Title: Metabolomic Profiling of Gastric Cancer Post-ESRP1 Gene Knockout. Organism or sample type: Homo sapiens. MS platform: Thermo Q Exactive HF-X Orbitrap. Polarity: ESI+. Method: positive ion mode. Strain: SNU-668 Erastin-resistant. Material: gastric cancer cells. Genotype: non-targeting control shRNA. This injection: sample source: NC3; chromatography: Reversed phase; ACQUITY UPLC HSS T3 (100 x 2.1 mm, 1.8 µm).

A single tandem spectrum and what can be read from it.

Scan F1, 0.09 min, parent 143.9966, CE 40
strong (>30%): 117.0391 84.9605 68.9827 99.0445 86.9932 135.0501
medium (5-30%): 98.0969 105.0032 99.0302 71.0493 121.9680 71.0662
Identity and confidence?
No formula scored well. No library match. The spectrum may be mixed.
